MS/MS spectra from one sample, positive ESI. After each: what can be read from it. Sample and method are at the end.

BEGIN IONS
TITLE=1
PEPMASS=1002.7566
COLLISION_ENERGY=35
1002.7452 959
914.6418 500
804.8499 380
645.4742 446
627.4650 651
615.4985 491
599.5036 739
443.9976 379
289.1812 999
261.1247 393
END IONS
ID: No annotation. Retention 6.2 min.

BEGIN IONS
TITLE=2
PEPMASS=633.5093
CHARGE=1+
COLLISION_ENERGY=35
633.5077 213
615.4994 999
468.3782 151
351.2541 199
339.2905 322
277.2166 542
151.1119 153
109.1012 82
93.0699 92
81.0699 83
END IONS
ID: Tentative composition C39H69O6+. Retention 5.9 min.
Peak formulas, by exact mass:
- 81.0699: C6H9+
- 93.0699: C7H9+
- 109.1012: C8H13+
- 151.1119: C10H15O+
- 277.2166: C18H29O2+
- 339.2905: C21H39O3+
- 351.2541: C21H35O4+
- 615.4994: C39H67O5+ (loss of H2O)
- 633.5077: precursor

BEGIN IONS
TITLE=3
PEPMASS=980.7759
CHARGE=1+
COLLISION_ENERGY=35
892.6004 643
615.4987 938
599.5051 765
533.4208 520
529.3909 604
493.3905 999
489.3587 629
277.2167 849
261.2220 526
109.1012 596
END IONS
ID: Low-mass fragments fit 109.1012 C8H13+. Retention 6.1 min.

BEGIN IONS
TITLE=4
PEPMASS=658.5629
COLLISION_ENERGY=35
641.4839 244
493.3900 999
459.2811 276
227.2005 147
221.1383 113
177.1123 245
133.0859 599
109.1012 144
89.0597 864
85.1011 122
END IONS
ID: Low-mass fragments fit 109.1012 C8H13+, 89.0597 C4H9O2+, 85.1011 C6H13+. Commonly read as 89.0597 (polyethylene glycol unit), though other structures fit. The spectrum may be mixed. Retention 6.0 min.

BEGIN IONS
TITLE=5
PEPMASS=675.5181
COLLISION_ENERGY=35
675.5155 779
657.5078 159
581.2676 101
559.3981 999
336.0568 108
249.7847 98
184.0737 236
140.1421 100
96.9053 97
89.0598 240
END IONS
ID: Tentative composition C39H72NaO7+. Retention 6.0 min.
Peak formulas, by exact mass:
- 184.0737: C9H12O4+•
- 559.3981: C32H56NaO6+
- 657.5078: C39H70NaO6+ (loss of H2O)
- 675.5155: precursor

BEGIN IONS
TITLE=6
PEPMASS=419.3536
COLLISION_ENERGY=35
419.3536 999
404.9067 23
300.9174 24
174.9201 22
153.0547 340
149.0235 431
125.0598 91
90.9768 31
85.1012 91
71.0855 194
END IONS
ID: Tentative composition C27H47O3+. The call may need more than this one scan. Retention 6.1 min.
Peak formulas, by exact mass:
- 71.0855: C5H11+
- 85.1012: C6H13+
- 125.0598: C7H9O2+
- 153.0547: C8H9O3+
- 419.3536: precursor
Candidates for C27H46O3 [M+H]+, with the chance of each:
- 7alpha,25-dihydroxycholesterol, CC(CCCC(C)(C)O)C1CCC2C3C(O)C=C4CC(O)CCC4(C)C3CCC12C 0.07
- cholestan-6-oxo-3,5-diol (LMST01010126), CC(C)CCCC(C)C1CCC2C3CC(=O)C4(O)CC(O)CCC4(C)C3CCC12C 0.06
- CC(C)CCCC(C)C1CCC2C3C=CC4(OO)CC(O)CCC4(C)C3CCC12C 0.03
- cholest-5-ene-3beta,7alpha,26-triol, CC(CO)CCCC(C)C1CCC2C3C(O)C=C4CC(O)CCC4(C)C3CCC12C 0.03
- CC(C)CCCC(C)C1CCC2C3C(O)C=C4CC(O)C(O)CC4(C)C3CCC12C 0.03
- none of these 0.78

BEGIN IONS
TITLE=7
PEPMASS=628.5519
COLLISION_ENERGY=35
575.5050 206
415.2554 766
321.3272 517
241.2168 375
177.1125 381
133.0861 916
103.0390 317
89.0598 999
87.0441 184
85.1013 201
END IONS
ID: Tentative composition C37H74NO6+. The spectrum may be mixed. Retention 6.2 min.
Peak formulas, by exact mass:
- 85.1013: C6H13+
- 87.0441: C4H7O2+
- 103.0390: C4H7O3+
- 241.2168: C15H29O2+
- 575.5050: C37H67O4+ (loss of 2 H2O + NH3)

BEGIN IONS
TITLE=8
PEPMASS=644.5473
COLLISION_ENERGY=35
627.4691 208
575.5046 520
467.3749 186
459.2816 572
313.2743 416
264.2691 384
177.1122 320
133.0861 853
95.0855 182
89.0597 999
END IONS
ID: Tentative composition C37H74NO7+. The spectrum may be mixed. Retention 6.2 min.
Peak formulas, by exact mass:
- 95.0855: C7H11+
- 264.2691: C18H34N+
- 313.2743: C19H37O3+

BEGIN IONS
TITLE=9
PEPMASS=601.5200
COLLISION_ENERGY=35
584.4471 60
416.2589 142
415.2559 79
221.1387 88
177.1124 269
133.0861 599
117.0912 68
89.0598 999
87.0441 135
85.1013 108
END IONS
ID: Low-mass fragments fit 117.0912 C6H13O2+, 89.0598 C4H9O2+, 87.0441 C4H7O2+, 85.1013 C6H13+. Commonly read as 89.0598 (polyethylene glycol unit), though other structures fit. Retention 5.9 min.

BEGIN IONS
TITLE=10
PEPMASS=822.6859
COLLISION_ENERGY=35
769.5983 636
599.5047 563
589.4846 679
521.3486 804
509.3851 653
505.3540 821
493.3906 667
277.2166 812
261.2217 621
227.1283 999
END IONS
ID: No confident match or formula. Retention 6.1 min.

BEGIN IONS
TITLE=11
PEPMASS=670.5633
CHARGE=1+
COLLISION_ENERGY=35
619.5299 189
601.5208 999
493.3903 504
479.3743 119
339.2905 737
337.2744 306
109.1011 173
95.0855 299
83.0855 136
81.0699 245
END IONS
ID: Ion formula C39H76NO7+; adduct and structure open. Retention 6.2 min.
Peak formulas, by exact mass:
- 81.0699: C6H9+
- 83.0855: C6H11+
- 95.0855: C7H11+
- 109.1011: C8H13+
- 337.2744: C21H37O3+
- 339.2905: C21H39O3+

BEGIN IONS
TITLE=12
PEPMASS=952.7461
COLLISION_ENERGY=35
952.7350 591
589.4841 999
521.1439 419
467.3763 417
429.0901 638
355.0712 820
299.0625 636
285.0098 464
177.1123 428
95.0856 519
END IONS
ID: Low-mass fragments fit 95.0856 C7H11+. The spectrum may be mixed. Retention 6.2 min.

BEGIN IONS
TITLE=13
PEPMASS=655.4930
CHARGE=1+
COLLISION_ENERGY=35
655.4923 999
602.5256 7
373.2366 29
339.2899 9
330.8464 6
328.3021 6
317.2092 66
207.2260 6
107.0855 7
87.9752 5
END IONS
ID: Tentative composition C39H68NaO6+. Retention 6.0 min.
Peak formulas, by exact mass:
- 107.0855: C8H11+
- 317.2092: C18H30NaO3+
- 339.2899: C21H39O3+
- 655.4923: precursor

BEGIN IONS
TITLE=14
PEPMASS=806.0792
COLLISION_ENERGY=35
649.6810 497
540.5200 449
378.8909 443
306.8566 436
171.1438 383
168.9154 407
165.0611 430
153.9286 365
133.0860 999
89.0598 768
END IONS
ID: [M+K]+ of C21H36N7O16P3S; a weak lead is Coenzyme a, CC(C)(COP(=O)(O)OP(=O)(O)OCC1OC(n2cnc3c(N)ncnc32)C(O)C1OP(=O)(O)O)C(O)C(=O)NCCC(=O)NCCS or something close to it. Retention 6.0 min.
Peak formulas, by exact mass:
- 89.0598: C4H9O2+
- 306.8566: CHKO12PS+
Candidates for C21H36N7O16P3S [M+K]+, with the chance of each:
- Coenzyme a, CC(C)(COP(=O)(O)OP(=O)(O)OCC1OC(n2cnc3c(N)ncnc32)C(O)C1OP(=O)(O)O)C(O)C(=O)NCCC(=O)NCCS 0.34
- none of these 0.66

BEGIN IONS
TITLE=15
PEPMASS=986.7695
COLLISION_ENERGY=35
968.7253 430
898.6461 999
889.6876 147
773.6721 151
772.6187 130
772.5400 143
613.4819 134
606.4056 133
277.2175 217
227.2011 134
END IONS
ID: Not annotated. The spectrum may be mixed. Retention 6.1 min.

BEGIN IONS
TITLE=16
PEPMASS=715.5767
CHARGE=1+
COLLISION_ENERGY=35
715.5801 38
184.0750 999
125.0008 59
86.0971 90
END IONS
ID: Likely the lipid SM 35:2;O2 (C40H79N2O6P, [M+H]+). Retention 6.0 min.
Peak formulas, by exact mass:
- 86.0971: C5H12N+
- 125.0008: C2H6O4P+
- 184.0750: C12H10NO+
- 715.5801: precursor

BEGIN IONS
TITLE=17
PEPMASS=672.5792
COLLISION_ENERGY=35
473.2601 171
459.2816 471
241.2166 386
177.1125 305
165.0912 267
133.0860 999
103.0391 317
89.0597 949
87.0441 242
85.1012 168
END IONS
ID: Tentative composition C39H78NO7+. The call may need more than this one scan. The spectrum may be mixed. Retention 6.0 min.
Peak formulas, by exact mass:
- 85.1012: C6H13+
- 87.0441: C4H7O2+
- 103.0391: C4H7O3+
- 165.0912: C10H13O2+
- 241.2166: C15H29O2+

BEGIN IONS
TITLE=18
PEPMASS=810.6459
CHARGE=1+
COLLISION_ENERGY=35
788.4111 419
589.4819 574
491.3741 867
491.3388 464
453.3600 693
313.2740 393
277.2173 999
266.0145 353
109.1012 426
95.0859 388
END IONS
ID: Tentative composition C47H88NO9+. Retention 5.9 min.
Peak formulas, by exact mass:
- 95.0859: C7H11+
- 109.1012: C8H13+
- 277.2173: C18H29O2+
- 313.2740: C19H37O3+
- 491.3741: C30H51O5+
- 589.4819: C37H65O5+

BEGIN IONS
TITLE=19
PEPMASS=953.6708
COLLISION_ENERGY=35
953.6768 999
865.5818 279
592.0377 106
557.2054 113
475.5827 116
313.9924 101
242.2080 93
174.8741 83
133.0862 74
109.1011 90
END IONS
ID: Low-mass fragments fit 109.1011 C8H13+. The spectrum may be mixed. Retention 6.1 min.

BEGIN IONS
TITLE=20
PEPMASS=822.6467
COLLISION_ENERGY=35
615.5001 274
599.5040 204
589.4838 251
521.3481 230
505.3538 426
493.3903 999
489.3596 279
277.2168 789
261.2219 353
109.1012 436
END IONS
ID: Tentative composition C48H88NO9+. Retention 6.2 min.
Peak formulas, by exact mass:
- 109.1012: C8H13+
- 261.2219: C18H29O+
- 277.2168: C18H29O2+
- 489.3596: C30H49O5+
- 493.3903: C30H53O5+
- 505.3538: C30H49O6+
- 521.3481: C30H49O7+
- 589.4838: C37H65O5+
- 599.5040: C39H67O4+
- 615.5001: C39H67O5+

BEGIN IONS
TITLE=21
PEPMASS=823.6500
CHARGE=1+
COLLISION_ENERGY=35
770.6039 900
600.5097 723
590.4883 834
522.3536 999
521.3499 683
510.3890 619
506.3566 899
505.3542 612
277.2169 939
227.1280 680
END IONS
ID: Unassigned. Retention 6.1 min.

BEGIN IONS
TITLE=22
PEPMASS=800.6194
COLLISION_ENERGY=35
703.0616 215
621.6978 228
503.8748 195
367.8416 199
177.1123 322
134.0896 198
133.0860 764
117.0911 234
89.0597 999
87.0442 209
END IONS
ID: Low-mass fragments fit 117.0911 C6H13O2+, 89.0597 C4H9O2+, 87.0442 C4H7O2+. Commonly read as 89.0597 (polyethylene glycol unit), though other structures fit. Retention 6.0 min.

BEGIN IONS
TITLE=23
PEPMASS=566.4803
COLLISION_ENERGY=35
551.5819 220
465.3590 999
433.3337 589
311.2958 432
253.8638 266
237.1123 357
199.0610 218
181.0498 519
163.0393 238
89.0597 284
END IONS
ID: Ion C34H64NO5+, likely [M+NH4]+ of C34H60O5; structure open. Retention 6.1 min.
Peak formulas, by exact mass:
- 163.0393: C9H7O3+
- 181.0498: C9H9O4+
- 199.0610: C9H11O5+
- 237.1123: C13H17O4+
- 311.2958: C20H39O2+
- 465.3590: C28H49O5+

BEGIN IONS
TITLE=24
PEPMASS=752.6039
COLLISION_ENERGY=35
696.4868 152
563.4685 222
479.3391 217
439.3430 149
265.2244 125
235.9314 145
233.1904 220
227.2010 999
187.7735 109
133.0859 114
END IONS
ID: Tentative composition C44H82NO8+. Retention 6.2 min.
Peak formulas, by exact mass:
- 227.2010: C14H27O2+
- 233.1904: C16H25O+
- 439.3430: C26H47O5+
- 563.4685: C35H63O5+

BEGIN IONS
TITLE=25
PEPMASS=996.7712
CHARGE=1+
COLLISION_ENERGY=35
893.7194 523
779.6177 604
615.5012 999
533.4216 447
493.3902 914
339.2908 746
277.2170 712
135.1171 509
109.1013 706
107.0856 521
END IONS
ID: Low-mass fragments fit 135.1171 C10H15+, 109.1013 C8H13+, 107.0856 C8H11+. Retention 6.1 min.

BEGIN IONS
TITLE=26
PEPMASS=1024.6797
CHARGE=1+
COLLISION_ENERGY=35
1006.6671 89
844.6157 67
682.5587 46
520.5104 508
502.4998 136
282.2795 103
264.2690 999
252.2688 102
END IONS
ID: Ion C52H98NO18+, likely [M+H]+ of C52H97NO18; structure open. Likely class: Sphingolipids. Retention 6.1 min.
Peak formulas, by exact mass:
- 252.2688: C17H34N+
- 264.2690: C18H34N+
- 282.2795: C18H36NO+
- 502.4998: C34H64NO+
- 844.6157: C46H86NO12+
- 1006.6671: C52H96NO17+ (loss of H2O)
Candidates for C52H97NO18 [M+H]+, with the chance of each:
- CCCCCCCCCCCCCC=CC(O)C(COC1OC(CO)C(OC2OC(CO)C(OC3OC(CO)C(O)C(O)C3O)C(O)C2O)C(O)C1O)NC(=O)CCCCCCCCCCCCCCC 0.29
- iGb3Cer d18:1/16:0, CCCCCCCCCCCCCC=CC(O)C(COC1OC(CO)C(OC2OC(CO)C(O)C(OC3OC(CO)C(O)C(O)C3O)C2O)C(O)C1O)NC(=O)CCCCCCCCCCCCCCC 0.09
- CCCCCCCCCCCCCC=CC(O)C(COC1OC(COC2OC(COC3OC(CO)C(O)C(O)C3O)C(O)C(O)C2O)C(O)C(O)C1O)NC(=O)CCCCCCCCCCCCCCC 0.05
- none of these 0.57

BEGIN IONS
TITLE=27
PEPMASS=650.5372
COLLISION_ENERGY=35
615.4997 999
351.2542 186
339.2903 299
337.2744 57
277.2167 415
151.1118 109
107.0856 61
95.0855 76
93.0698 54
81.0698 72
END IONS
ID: Tentative composition C39H72NO6+. Retention 5.9 min.
Peak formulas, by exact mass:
- 81.0698: C6H9+
- 93.0698: C7H9+
- 95.0855: C7H11+
- 107.0856: C8H11+
- 151.1118: C10H15O+
- 277.2167: C18H29O2+
- 337.2744: C21H37O3+
- 339.2903: C21H39O3+
- 351.2542: C21H35O4+
- 615.4997: C39H67O5+ (loss of H2O + NH3)

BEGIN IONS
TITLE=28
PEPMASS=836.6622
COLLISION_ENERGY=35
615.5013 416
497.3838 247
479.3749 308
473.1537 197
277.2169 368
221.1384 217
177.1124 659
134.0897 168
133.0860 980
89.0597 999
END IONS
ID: Low-mass fragments fit 89.0597 C4H9O2+. Commonly read as 89.0597 (polyethylene glycol unit), though other structures fit. The spectrum may be mixed. Retention 6.0 min.

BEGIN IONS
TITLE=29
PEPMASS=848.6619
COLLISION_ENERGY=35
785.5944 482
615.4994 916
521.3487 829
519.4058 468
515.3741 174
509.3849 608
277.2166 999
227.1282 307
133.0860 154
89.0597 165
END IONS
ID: Tentative composition C50H90NO9+. Retention 6.2 min.
Peak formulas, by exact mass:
- 227.1282: C12H19O4+
- 277.2166: C18H29O2+
- 509.3849: C30H53O6+
- 515.3741: C32H51O5+
- 519.4058: C32H55O5+
- 521.3487: C30H49O7+
- 615.4994: C39H67O5+
- 785.5944: C48H81O8+ (loss of C2H9NO)

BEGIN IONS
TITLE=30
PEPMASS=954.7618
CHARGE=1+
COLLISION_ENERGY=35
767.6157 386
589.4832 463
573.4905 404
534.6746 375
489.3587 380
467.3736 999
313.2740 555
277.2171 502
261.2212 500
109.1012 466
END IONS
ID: Low-mass fragments fit 109.1012 C8H13+. Retention 6.1 min.

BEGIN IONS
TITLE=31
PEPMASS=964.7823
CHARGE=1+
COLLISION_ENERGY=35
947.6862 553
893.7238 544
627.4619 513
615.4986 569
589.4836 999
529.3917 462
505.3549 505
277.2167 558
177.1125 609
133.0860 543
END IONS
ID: No confident match or formula. Retention 6.2 min.

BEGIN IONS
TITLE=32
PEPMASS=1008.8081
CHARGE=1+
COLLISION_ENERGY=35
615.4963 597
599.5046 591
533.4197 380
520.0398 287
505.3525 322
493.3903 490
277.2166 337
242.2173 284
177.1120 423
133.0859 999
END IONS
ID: Not annotated. Retention 6.1 min.

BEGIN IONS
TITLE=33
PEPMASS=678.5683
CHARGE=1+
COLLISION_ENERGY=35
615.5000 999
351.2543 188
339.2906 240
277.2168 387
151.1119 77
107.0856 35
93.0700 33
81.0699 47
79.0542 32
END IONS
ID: Ion C41H76NO6+, likely [M+NH4]+ of C41H72O6; structure open. Likely class: Glycerolipids. Retention 6.0 min.
Peak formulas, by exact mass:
- 81.0699: C6H9+
- 151.1119: C10H15O+
- 277.2168: C18H29O2+
- 339.2906: C21H39O3+
- 351.2543: C21H35O4+
- 615.5000: C39H67O5+ (loss of C2H9NO)

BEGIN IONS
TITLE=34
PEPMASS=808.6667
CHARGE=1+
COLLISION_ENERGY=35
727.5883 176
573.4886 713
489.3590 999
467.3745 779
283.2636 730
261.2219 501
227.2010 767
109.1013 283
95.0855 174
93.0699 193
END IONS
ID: Low-mass fragments fit 109.1013 C8H13+, 95.0855 C7H11+, 93.0699 C7H9+. Retention 6.3 min.

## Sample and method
Species: Homo sapiens
Mass spectrometer: Obitrap ID-X Tribrid
Study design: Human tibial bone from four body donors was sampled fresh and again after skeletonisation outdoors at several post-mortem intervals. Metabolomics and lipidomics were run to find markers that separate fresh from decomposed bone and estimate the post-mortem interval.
Run details: time: 2-10 days (fresh, pre-placement); clinical group: deceased body donor; decomposition stage: Fresh; method: reversed-phase C18, positive ESI, lipidomics; material: tibial bone
Dataset: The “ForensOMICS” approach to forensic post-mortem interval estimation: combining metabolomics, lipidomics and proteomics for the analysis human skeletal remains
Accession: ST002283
